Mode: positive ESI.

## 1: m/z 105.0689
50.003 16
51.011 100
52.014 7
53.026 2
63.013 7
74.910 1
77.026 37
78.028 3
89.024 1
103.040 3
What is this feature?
Tentative composition C8H9+. A better scan would help confirm this. Much of the strong signal is not assigned to this ion. Retention time: 1.0 min.

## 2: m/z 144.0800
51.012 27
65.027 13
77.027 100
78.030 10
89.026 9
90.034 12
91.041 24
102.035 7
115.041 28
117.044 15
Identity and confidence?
The ion is C10H10N+. A better scan would help confirm this. Estimated probability 0.95. Retention time: 1.0 min.
Assigned peaks: 90.034 = C6H4N+ loss of C4H6 | 102.035 = C7H4N+ loss of C3H6

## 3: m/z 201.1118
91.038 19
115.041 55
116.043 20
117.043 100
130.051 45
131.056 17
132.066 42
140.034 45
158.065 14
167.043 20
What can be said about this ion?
Small ions: 91.038 C3H7O3+. No formula scored well. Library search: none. Retention time: 0.9 min.

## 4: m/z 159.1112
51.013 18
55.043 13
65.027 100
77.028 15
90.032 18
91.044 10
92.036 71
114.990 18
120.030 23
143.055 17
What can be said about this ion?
Tentative formulas, best first: C7H15N2O2+ 0.10. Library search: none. Retention time: 0.8 min.

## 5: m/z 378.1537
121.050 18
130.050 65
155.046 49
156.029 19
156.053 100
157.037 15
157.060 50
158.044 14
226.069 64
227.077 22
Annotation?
No formula scored well. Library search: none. Retention time: 0.9 min.

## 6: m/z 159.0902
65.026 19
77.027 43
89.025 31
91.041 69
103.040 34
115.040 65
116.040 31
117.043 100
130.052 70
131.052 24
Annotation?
Neutral losses: C3H6 to 117.043. No formula scored well. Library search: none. Retention time: 1.0 min.

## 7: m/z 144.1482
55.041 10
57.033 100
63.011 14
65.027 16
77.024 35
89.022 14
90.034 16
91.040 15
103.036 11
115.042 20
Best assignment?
No formula scored well. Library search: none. Retention time: 0.9 min.

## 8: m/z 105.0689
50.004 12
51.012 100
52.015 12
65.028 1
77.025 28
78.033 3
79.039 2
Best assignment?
The ion is C8H9+. A better scan would help confirm this. Much of the strong signal is not assigned to this ion. Retention time: 0.7 min.

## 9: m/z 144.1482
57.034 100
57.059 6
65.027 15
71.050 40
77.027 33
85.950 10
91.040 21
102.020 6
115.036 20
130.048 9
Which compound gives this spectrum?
No formula scored well. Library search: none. Retention time: 0.7 min.

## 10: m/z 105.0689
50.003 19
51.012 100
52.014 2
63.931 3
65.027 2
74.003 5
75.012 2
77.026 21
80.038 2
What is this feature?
Tentative composition C8H9+. A better scan would help confirm this. Much of the strong signal is not assigned to this ion. Retention time: 0.7 min.

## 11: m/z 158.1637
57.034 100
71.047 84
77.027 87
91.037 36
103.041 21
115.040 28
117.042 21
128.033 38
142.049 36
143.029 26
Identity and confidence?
No formula scored well. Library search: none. Retention time: 1.1 min.

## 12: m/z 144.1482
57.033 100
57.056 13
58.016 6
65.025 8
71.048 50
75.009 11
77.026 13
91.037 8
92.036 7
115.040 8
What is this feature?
Tentative formulas, best first: C7H18N3+ 0.09. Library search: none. Retention time: 0.7 min.

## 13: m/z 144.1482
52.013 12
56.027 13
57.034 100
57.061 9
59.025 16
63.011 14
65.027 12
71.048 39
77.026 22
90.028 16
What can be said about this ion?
No formula scored well. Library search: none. Retention time: 0.7 min.

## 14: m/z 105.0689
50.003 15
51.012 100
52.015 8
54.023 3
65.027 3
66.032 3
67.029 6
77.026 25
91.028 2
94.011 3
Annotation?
Tentative composition C8H9+. A better scan would help confirm this. Much of the strong signal is not assigned to this ion. Retention time: 0.9 min.

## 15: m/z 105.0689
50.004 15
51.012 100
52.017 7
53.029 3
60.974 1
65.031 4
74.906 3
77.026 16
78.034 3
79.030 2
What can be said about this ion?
Tentative composition C8H9+. A better scan would help confirm this. Much of the strong signal is not assigned to this ion. Retention time: 1.1 min.

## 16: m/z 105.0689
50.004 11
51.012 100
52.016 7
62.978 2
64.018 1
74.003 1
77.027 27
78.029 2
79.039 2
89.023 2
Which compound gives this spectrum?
Tentative composition C8H9+. A better scan would help confirm this. Much of the strong signal is not assigned to this ion. Retention time: 0.7 min.

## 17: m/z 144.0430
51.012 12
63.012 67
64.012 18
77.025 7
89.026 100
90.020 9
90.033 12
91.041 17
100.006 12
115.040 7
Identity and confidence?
Tentative formulas, best first: C9H6NO+ 0.76. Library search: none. Retention time: 0.8 min.

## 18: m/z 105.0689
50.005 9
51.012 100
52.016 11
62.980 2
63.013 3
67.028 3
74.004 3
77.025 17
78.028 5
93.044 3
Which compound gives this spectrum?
Tentative composition C8H9+. A better scan would help confirm this. Much of the strong signal is not assigned to this ion. Retention time: 0.8 min.

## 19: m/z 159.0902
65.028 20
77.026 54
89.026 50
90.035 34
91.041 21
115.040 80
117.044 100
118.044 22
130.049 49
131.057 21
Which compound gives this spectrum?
Tentative composition C10H11N2+. A better scan would help confirm this. Estimated probability 0.58. Retention time: 0.9 min.
Assigned peaks: 117.044 = C7H5N2+ loss of C3H6

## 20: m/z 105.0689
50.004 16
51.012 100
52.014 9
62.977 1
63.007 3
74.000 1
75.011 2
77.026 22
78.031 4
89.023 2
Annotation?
The ion is C8H9+. A better scan would help confirm this. Much of the strong signal is not assigned to this ion. Retention time: 0.7 min.

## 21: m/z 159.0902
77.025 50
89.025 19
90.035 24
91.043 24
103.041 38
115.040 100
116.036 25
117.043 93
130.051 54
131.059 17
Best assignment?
Neutral losses: C2H4 to 131.059, C3H6 to 117.043. No formula scored well. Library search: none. Retention time: 1.0 min.

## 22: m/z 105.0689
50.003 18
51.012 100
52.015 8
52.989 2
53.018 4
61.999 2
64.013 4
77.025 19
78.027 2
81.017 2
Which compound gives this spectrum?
Tentative composition C8H9+. A better scan would help confirm this. Much of the strong signal is not assigned to this ion. Retention time: 0.7 min.

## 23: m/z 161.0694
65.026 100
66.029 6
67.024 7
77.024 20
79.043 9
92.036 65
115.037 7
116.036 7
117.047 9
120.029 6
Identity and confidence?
Tentative formulas, best first: C9H9N2O+ 0.46. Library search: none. Retention time: 0.8 min.

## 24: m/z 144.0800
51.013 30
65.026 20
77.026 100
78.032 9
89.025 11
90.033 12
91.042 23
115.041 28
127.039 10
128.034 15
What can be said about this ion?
The ion is C10H10N+. A better scan would help confirm this. Estimated probability 0.93. Retention time: 1.0 min.
Assigned peaks: 90.033 = C6H4N+ loss of C4H6

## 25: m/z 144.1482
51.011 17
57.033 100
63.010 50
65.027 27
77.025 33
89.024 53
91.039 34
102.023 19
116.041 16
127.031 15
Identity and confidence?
No formula scored well. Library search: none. Retention time: 0.9 min.

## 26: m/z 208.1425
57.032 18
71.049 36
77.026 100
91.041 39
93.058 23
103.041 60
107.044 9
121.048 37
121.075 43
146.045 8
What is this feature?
Small ions: 57.032 C3H5O+. Tentative formulas, best first: C11H18N3O+ 0.09. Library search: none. Retention time: 0.7 min.

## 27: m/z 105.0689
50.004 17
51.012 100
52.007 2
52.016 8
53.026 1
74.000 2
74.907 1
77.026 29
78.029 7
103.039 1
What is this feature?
Tentative composition C8H9+. Much of the strong signal is not assigned to this ion. Retention time: 1.0 min.

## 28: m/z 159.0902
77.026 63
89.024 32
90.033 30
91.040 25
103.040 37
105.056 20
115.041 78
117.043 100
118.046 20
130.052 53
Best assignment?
Tentative composition C10H11N2+. A better scan would help confirm this. Estimated probability 0.56. Retention time: 0.9 min.
Assigned peaks: 90.033 = C6H4N+ loss of C4H7N | 117.043 = C7H5N2+ loss of C3H6

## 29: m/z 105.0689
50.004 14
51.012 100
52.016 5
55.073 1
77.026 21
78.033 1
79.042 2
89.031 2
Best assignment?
Tentative composition C8H9+. A better scan would help confirm this. Much of the strong signal is not assigned to this ion. Retention time: 0.7 min.

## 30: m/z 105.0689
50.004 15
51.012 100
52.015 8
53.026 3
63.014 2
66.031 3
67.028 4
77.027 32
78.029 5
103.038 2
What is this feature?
Tentative composition C8H9+. A better scan would help confirm this. Much of the strong signal is not assigned to this ion. Retention time: 0.8 min.

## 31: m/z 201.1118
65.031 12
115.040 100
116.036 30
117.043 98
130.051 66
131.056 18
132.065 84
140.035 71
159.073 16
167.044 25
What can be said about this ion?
Small ions: 132.065 C5H10NO3+. No formula scored well. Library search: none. Retention time: 0.9 min.

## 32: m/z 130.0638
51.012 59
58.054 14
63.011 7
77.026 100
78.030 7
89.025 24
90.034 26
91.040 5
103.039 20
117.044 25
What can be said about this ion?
Tentative composition C9H8N+. Estimated probability 0.53. Retention time: 1.0 min.
Assigned peaks: 90.034 = C6H4N+ loss of C3H4
Chance of each structure for C9H7N [M+H]+: 22% Quinoline, c1ccc2ncccc2c1 | 78% something else

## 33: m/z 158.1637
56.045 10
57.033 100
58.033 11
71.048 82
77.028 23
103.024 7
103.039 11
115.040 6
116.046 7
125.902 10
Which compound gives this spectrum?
No formula scored well. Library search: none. Retention time: 1.1 min.

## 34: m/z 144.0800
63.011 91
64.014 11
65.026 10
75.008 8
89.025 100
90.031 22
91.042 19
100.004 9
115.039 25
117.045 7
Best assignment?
The ion is C10H10N+. A better scan would help confirm this. Estimated probability 0.96. Retention time: 0.8 min.

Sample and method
Study organism: Marine sponges, algae and tunicates
Study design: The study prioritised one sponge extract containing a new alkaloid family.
Run details: extract: n-BuOH partition of EtOH extract; material: marine sponge n-BuOH extract; method: UPLC-QTOF MS/MS, Agilent 6545
Data set: Marine Specimens Lab
